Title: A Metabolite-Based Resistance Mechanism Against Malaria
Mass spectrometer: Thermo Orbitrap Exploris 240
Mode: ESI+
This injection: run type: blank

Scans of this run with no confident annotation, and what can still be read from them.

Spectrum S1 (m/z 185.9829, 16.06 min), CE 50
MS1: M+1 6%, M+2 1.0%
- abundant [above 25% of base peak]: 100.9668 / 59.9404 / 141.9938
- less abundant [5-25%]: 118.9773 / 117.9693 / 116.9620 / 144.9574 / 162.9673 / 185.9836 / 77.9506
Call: Likely inorganic or metal-containing ion. Confidence 0.80.

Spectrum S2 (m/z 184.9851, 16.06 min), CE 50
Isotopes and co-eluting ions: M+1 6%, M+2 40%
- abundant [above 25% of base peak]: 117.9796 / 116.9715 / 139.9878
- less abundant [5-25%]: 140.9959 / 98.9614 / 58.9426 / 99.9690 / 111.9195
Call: Likely inorganic or metal-containing ion. Confidence 0.80.

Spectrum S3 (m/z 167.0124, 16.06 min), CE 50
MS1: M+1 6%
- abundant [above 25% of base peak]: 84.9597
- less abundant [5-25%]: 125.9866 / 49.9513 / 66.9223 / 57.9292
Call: Likely inorganic or metal-containing ion. Confidence 0.65.

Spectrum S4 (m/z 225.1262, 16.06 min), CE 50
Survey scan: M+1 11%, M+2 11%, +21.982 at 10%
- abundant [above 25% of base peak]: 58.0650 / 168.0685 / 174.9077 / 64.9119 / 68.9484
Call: Best ion formula, uncertain: C8H21N2O3S+. Confidence 0.64.
Fragment ions: 168.0685 C5H14NO3S+ (loss of C3H7N) | 58.0650 C3H8N+ (loss of C5H13NO3S)

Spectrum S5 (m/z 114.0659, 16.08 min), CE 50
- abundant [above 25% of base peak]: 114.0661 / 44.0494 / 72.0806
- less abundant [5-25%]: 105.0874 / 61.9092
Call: Composition C4H8N3O+; not identified further. A better scan would help confirm this. The spectrum may be mixed.

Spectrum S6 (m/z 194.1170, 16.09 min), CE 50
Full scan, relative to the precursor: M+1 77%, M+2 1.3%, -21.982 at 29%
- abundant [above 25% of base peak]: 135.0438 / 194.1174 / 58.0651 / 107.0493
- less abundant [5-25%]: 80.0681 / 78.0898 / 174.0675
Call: Losses from the precursor: C3H9N to 135.0438.

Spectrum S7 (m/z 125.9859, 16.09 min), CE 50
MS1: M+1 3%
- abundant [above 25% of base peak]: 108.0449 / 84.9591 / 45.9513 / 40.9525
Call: Likely inorganic or metal-containing ion. Confidence 0.65.

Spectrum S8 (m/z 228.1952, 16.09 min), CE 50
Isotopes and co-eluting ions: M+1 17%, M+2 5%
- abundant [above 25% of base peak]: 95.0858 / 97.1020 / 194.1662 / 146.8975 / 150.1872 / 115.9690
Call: Best ion formula, uncertain: C13H26NO2+. Confidence 0.82.
Fragment ions: 97.1020 C7H13+ (loss of C6H13NO2) | 95.0858 C7H11+ (loss of C6H15NO2)

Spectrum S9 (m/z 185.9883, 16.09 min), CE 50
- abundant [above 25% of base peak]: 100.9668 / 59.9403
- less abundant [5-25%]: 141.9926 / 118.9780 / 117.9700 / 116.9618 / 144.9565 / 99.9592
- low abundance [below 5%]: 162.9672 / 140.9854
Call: Likely inorganic or metal-containing ion. Confidence 0.80. The spectrum may be mixed.

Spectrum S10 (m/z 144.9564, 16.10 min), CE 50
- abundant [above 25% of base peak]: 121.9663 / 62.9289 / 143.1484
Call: Likely inorganic or metal-containing ion. A better scan would help confirm this. Confidence 0.78.

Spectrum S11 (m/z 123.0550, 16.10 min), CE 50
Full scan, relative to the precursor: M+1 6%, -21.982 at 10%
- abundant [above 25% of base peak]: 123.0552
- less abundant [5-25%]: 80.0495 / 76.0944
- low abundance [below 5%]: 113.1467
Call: Ion C6H7N2O+, likely [M+H]+ of C6H6N2O; structure open. Confidence 0.78.
Possible structures for C6H6N2O [M+H]+ (probability): Nicotinamide, NC(=O)c1cccnc1, p=32% | Isonicotinamide, NC(=O)c1ccncc1, p=8% | 4H-pyrrolo[1,2-e][1,2,5]oxadiazine, C1=NOc2cccn2C1, p=5% | none of these, p=55%
Fragment ions: 123.0552 C6H7N2O+ (precursor) | 80.0495 C5H6N+ (loss of HNCO)

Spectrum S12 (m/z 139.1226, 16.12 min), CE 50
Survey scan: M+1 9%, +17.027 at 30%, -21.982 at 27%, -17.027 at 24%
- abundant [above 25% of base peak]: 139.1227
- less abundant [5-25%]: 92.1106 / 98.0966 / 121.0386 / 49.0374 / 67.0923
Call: Composition C8H15N2+; not identified further. A better scan would help confirm this.

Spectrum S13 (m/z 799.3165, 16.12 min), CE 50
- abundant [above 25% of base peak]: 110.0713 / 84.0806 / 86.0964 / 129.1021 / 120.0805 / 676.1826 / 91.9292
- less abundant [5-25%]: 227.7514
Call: Unknown. The spectrum may be mixed.

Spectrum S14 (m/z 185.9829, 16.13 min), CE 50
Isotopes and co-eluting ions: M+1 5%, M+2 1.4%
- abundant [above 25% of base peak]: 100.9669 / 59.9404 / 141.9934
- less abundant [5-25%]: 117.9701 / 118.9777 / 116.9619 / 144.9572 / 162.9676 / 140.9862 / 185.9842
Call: Likely inorganic or metal-containing ion. Confidence 0.80.

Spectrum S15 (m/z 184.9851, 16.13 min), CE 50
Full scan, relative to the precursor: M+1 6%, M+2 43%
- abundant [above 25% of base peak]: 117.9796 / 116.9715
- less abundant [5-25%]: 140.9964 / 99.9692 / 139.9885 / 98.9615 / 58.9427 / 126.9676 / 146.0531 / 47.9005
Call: Likely inorganic or metal-containing ion. Confidence 0.80.

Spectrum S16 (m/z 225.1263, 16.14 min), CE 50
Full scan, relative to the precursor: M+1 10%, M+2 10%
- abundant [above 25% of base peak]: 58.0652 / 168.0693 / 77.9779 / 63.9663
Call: Best ion formula, uncertain: C8H21N2O3S+. Confidence 0.85.
Fragment ions: 168.0693 C5H14NO3S+ (loss of C3H7N) | 58.0652 C3H8N+ (loss of C5H13NO3S)

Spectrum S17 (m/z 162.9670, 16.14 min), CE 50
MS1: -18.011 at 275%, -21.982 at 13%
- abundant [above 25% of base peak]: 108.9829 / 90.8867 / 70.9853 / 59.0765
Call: Likely inorganic or metal-containing ion. Confidence 0.65.

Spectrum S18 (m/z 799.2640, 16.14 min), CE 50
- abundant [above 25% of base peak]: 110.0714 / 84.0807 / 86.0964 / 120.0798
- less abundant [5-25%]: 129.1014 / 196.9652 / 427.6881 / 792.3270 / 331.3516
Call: Unassigned. The spectrum may be mixed.

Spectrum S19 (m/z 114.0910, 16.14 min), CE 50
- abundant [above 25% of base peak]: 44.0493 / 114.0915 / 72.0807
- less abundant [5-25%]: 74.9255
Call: Ion C6H12NO+, likely [M+H]+ of C6H11NO; structure open. Confidence 0.72. The spectrum may be mixed.
Possible structures for C6H11NO [M+H]+ (probability): 1-(2,3-dimethylaziridin-1-yl)ethanone, CC(=O)N1C(C)C1C, p=9% | 1-(2,2-dimethylaziridin-1-yl)ethanone, CC(=O)N1CC1(C)C, p=5% | N-acetylpyrrolidine, CC(=O)N1CCCC1, p=4% | none of these, p=82%
Fragment ions: 114.0915 C6H12NO+ (precursor) | 72.0807 C4H10N+ (loss of C2H2O) | 44.0493 C2H6N+ (loss of C4H6O)

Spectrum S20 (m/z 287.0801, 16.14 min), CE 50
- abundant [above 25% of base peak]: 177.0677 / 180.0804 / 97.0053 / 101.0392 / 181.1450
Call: Best ion formula, uncertain: C9H21O6P2+. Confidence 0.62.
Possible structures for C9H20O6P2 [M+H]+ (probability): CCC1(COP(C)(=O)OC)COP(C)(=O)OC1, p=35% | none of these, p=65%
Fragment ions: 177.0677 C7H14O3P+ (loss of C2H7O3P) | 101.0392 C8H5+ (loss of CH16O6P2) | 97.0053 CH6O3P+ (loss of C8H15O3P)

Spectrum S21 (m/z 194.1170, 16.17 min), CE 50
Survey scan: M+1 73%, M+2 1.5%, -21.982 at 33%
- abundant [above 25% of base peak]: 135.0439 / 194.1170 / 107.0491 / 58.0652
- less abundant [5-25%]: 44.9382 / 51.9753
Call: Losses from the precursor: C3H9N to 135.0439.

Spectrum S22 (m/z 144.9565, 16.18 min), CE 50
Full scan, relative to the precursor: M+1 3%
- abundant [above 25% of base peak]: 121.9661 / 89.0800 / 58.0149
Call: Likely inorganic or metal-containing ion. A better scan would help confirm this. Confidence 0.78.

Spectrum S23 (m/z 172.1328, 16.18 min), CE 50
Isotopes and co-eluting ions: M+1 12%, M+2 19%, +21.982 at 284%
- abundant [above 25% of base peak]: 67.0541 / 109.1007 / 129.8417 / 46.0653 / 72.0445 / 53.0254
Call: Best ion formula, uncertain: C9H18NO2+. Confidence 0.89.
Possible structures for C9H17NO2 [M+H]+ (probability): 1-Amino-4-ethylcyclohexanecarboxylic acid, CCC1CCC(N)(C(=O)O)CC1, p=15% | gabapentin, NCC1(CC(=O)O)CCCCC1, p=3% | none of these, p=82%
Fragment ions: 109.1007 C8H13+ (loss of CH5NO2) | 72.0445 C3H6NO+ (loss of C6H12O) | 67.0541 C5H7+ (loss of C4H11NO2) | 46.0653 C2H8N+ (loss of C7H10O2)

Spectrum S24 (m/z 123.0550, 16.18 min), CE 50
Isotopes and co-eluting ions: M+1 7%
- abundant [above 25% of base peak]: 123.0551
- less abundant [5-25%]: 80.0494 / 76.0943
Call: Ion C6H7N2O+, likely [M+H]+ of C6H6N2O; structure open. A better scan would help confirm this. Confidence 0.85.
Possible structures for C6H6N2O [M+H]+ (probability): Nicotinamide, NC(=O)c1cccnc1, p=45% | Isonicotinamide, NC(=O)c1ccncc1, p=13% | none of these, p=42%
Fragment ions: 123.0551 C6H7N2O+ (precursor) | 80.0494 C5H6N+ (loss of HNCO)

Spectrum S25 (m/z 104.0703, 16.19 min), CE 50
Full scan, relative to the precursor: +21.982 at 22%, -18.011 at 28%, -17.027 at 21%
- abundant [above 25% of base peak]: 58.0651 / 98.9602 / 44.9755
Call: Ion C4H10NO2+, likely [M+H]+ of C4H9NO2; structure open. Class: Carboxylic acids and derivatives. Confidence 0.74.
Possible structures for C4H9NO2 [M+H]+ (probability): Dimethylglycine, CN(C)CC(=O)O, p=26% | N-Ethylglycine, CCNCC(=O)O, p=6% | Methyl L-alaninate, COC(=O)C(C)N, p=4% | none of these, p=64%
Fragment ions: 58.0651 C3H8N+ (loss of CH2O2)

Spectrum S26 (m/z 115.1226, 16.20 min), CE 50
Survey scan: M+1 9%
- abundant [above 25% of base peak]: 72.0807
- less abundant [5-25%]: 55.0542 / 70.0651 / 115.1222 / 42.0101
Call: Ion C6H15N2+, likely [M+H]+ of C6H14N2; structure open. Confidence 0.74.
Possible structures for C6H14N2 [M+H]+ (probability): 2,4,5-trimethylimidazolidine, CC1NC(C)C(C)N1, p=5% | 2-methyl-1,3-diazepane, CC1NCCCCN1, p=4% | N'-ethenylbutane-1,4-diamine, C=CNCCCCN, p=4% | 2-(aziridin-1-yl)-2-methylpropan-1-amine, CC(C)(CN)N1CC1, p=3% | none of these, p=84%
Fragment ions: 115.1222 C6H15N2+ (precursor) | 72.0807 C4H10N+ (loss of C2H5N) | 70.0651 C4H8N+ (loss of C2H7N) | 55.0542 C4H7+ (loss of C2H8N2)

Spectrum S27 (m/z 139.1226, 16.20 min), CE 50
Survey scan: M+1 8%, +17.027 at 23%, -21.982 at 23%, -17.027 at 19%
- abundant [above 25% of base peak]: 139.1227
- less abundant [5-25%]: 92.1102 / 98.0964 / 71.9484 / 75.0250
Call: Composition C8H15N2+; not identified further. A better scan would help confirm this.

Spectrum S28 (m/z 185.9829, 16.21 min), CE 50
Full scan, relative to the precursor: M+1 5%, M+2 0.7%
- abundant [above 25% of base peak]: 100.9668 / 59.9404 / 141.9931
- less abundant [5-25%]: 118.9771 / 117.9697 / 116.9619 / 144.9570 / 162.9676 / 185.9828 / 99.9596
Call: Likely inorganic or metal-containing ion. Confidence 0.80.

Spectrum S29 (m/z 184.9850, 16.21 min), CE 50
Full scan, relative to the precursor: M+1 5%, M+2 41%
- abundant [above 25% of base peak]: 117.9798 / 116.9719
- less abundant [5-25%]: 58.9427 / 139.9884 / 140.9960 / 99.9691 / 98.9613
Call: Likely inorganic or metal-containing ion. Confidence 0.80.

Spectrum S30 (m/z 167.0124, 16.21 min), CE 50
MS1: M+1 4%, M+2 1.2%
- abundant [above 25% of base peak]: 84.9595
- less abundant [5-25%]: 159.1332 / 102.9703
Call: Probably not a sample metabolite as such: calcium adduct ion, CaC5H7N2O2+. A better scan would help confirm this. Confidence 0.87.

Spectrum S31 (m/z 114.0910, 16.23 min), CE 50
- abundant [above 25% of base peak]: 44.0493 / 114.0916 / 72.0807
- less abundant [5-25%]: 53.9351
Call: Ion C6H12NO+, likely [M+H]+ of C6H11NO; structure open. Confidence 0.75. The spectrum may be mixed.
Fragment ions: 114.0916 C6H12NO+ (precursor) | 72.0807 C4H10N+ (loss of C2H2O) | 44.0493 C2H6N+ (loss of C4H6O)

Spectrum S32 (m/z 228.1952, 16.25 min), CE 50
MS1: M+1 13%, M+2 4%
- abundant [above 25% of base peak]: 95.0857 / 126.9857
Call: Composition C13H26NO2+; not identified further. A better scan would help confirm this. Confidence 0.97.
Fragment ions: 95.0857 C7H11+ (loss of C6H15NO2)

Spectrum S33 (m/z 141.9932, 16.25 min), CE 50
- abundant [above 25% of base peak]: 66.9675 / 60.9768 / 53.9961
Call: Likely inorganic or metal-containing ion. A better scan would help confirm this. Confidence 0.78. The spectrum may be mixed.

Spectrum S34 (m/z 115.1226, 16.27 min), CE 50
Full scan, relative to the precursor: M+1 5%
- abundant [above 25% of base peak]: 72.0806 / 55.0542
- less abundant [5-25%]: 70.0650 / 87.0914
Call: Ion C6H15N2+, likely [M+H]+ of C6H14N2; structure open. Confidence 0.74.
Possible structures for C6H14N2 [M+H]+ (probability): 2,4,5-trimethylimidazolidine, CC1NC(C)C(C)N1, p=5% | 2-methyl-1,3-diazepane, CC1NCCCCN1, p=4% | N'-ethenylbutane-1,4-diamine, C=CNCCCCN, p=4% | 2-(aziridin-1-yl)-2-methylpropan-1-amine, CC(C)(CN)N1CC1, p=3% | none of these, p=84%
Fragment ions: 87.0914 C4H11N2+ (loss of C2H4) | 72.0806 C4H10N+ (loss of C2H5N) | 70.0650 C4H8N+ (loss of C2H7N) | 55.0542 C4H7+ (loss of C2H8N2)
